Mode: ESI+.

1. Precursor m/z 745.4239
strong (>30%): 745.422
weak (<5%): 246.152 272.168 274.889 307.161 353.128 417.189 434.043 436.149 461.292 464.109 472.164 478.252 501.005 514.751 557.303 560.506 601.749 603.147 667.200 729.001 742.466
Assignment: Ion formula probably C32H66NaO17+. Another ion of the same compound would help confirm this. Retention time: 191 s.

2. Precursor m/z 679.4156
strong (>30%): 133.087 [C6H13O3+] 679.411 [C30H63O16+ precursor]
medium (5-30%): 89.061 [C4H9O2+] 177.113 [C8H17O4+] 221.140 [C10H21O5+] 265.166 [C12H25O6+] 415.255 [C18H39O10+] 635.397
weak (<5%): 131.078 176.099 177.165 [C13H21+] 193.111 283.172 [C19H23O2+] 283.189 [C16H27O4+] 327.197 [C21H27O3+] 353.217 [C16H33O8+] 354.218 398.252 427.181 485.301 [C22H45O11+] 591.365 [C26H55O14+] 636.378
Assignment: [M+H]+ of C30H62O16, probably HO-PEG15-OH, OCCOCCOCCOCCOCCOCCOCCOCCOCCOCCOCCOCCOCCOCCOCCO. Retention time: 186 s.
Chance of each structure for C30H62O16 [M+H]+: HO-PEG15-OH, OCCOCCOCCOCCOCCOCCOCCOCCOCCOCCOCCOCCOCCOCCOCCO: 0.79; other: 0.21

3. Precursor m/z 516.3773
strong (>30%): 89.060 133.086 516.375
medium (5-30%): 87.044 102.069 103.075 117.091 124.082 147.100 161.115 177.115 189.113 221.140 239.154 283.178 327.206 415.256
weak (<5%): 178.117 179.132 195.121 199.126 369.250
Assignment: Small ions: 89.060 C4H9O2+, 87.044 C4H7O2+. Commonly read as 89.060 (polyethylene glycol unit), though other structures fit. Retention time: 255 s.

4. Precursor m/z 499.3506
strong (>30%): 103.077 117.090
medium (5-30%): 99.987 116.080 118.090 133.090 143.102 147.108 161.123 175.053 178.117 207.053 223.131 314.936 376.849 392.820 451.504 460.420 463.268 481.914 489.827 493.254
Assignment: Small ions: 116.080 C4H10N3O+, 103.077 C5H11O2+. Retention time: 255 s.

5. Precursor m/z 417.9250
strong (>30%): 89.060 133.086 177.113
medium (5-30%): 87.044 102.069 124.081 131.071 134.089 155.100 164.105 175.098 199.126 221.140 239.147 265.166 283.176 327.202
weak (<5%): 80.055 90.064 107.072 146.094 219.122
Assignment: Small ions: 89.060 C4H9O2+, 87.044 C4H7O2+. Commonly read as 89.060 (polyethylene glycol unit), though other structures fit. Retention time: 220 s.

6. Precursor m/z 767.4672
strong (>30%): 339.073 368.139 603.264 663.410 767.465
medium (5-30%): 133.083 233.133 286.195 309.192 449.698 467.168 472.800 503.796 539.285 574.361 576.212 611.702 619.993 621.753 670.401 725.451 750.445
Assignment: Ion formula probably C34H71O18+. This scan alone may not settle the call. Retention time: 194 s.

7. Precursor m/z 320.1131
strong (>30%): 276.120 [C13H19NNaO4+]
medium (5-30%): 277.127 320.111 [C14H19NNaO6+ precursor]
weak (<5%): 255.140 299.900
Assignment: Ion formula probably C14H19NNaO6+. Another ion of the same compound would help confirm this. Retention time: 198 s.

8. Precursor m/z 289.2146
strong (>30%): 157.084 170.154 [C10H20NO+] 289.214 [C14H29N2O4+ precursor]
medium (5-30%): 126.128 [C8H16N+] 217.127 227.139 [C11H19N2O3+] 247.033 258.015 271.132
weak (<5%): 146.996 171.158 210.879
Assignment: Likely formula C14H28N2O4 ([M+H]+, ion C14H29N2O4+). Likely class: Carboxylic acids and derivatives. This scan alone may not settle the call. Retention time: 191 s.
Chance of each structure for C14H28N2O4 [M+H]+: 2-[2-hydroxyethyl-[2-(octanoylamino)ethyl]amino]acetic acid, CCCCCCCC(=O)NCCN(CCO)CC(=O)O: 0.38; other: 0.62

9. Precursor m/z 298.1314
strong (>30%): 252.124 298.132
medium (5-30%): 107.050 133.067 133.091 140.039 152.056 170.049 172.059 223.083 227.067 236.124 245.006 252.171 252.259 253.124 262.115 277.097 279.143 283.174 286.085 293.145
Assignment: Ion formula probably C14H20NO6+. This scan alone may not settle the call. Retention time: 199 s.

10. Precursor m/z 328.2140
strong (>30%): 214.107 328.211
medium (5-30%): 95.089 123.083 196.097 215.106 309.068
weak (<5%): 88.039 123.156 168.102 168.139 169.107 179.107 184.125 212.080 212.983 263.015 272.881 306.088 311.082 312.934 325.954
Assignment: Tentative formulas, best first: C17H30NO5+ (score 0.13, explains 46%). Small ions: 88.039 C3H6NO2+. Retention time: 186 s.

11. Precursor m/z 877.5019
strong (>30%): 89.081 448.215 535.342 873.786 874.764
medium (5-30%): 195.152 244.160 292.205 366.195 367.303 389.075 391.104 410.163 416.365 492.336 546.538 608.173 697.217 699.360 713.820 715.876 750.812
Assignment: Ion formula probably C38H78NaO20+. Another ion of the same compound would help confirm this. Retention time: 200 s.

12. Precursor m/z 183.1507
strong (>30%): 156.140 [C9H18NO+] 183.149 [C10H19N2O+ precursor]
medium (5-30%): 100.076 [C5H10NO+] 157.139 158.132 159.968 165.014 168.032 177.985
weak (<5%): 160.069
Assignment: Likely formula C10H18N2O ([M+H]+, ion C10H19N2O+). This scan alone may not settle the call. Retention time: 195 s.

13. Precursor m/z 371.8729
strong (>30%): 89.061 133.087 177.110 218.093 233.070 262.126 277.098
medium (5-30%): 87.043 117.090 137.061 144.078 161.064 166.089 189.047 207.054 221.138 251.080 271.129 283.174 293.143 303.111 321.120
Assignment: Small ions: 89.061 C4H9O2+, 87.043 C4H7O2+. Commonly read as 89.061 (polyethylene glycol unit), though other structures fit. Retention time: 212 s.

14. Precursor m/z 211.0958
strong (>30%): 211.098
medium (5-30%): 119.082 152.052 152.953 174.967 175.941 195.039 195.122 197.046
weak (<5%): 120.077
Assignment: Ion formula probably C11H15O4+. This scan alone may not settle the call. Retention time: 187 s.

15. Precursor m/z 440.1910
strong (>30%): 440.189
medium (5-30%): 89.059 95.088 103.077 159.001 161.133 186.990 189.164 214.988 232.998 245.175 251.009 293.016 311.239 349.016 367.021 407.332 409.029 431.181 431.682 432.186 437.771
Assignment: Small ions: 89.059 C4H9O2+. Commonly read as 89.059 (polyethylene glycol unit), though other structures fit. Retention time: 267 s.

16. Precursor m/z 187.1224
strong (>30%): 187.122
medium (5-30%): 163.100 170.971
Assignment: The ion is C10H16N2Na+. Another ion of the same compound would help confirm this. Retention time: 256 s.

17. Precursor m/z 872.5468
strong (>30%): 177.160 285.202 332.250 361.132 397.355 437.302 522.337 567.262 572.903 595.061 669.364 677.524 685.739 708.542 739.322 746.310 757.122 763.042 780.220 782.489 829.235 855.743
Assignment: Ion formula probably C38H82NO20+. This scan alone may not settle the call. Retention time: 201 s.

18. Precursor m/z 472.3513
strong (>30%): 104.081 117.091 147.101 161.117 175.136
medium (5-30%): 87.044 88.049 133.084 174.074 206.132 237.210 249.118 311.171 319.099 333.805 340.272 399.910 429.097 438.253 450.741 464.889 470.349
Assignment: Small ions: 104.081 C3H10N3O+, 87.044 C4H7O2+. Retention time: 252 s.

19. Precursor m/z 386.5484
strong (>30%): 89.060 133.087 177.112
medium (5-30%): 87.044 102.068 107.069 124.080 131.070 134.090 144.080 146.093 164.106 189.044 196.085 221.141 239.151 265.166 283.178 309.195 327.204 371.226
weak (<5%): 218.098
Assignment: Small ions: 107.069 C4H11O3+, 89.060 C4H9O2+, 87.044 C4H7O2+. Commonly read as 89.060 (polyethylene glycol unit), though other structures fit. Retention time: 214 s.

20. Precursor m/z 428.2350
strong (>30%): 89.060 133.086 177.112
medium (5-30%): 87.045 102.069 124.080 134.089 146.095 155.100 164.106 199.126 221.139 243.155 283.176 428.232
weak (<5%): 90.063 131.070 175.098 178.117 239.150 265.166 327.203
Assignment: Small ions: 89.060 C4H9O2+, 87.045 C4H7O2+. Commonly read as 89.060 (polyethylene glycol unit), though other structures fit. Retention time: 198 s.

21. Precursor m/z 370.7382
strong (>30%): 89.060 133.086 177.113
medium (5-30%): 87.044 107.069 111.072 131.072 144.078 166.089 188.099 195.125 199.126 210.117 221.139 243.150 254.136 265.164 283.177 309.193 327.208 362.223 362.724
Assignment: Small ions: 107.069 C4H11O3+, 89.060 C4H9O2+, 87.044 C4H7O2+. Commonly read as 89.060 (polyethylene glycol unit), though other structures fit. Retention time: 190 s.

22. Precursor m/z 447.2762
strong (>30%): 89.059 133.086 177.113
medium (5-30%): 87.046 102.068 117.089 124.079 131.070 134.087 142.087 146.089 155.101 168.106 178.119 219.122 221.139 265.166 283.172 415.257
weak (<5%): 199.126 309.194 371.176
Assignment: Small ions: 89.059 C4H9O2+, 87.046 C4H7O2+. Commonly read as 89.059 (polyethylene glycol unit), though other structures fit. Retention time: 224 s.

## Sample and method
Sample origin: Homo sapiens
Acquired on: maXis
Sample: clinical group: healthy; extract: ethanol-water 1:1; material: facial skin swab; method: C18 reverse phase, ESI positive, maXis
Data set: Shiseido skin samples
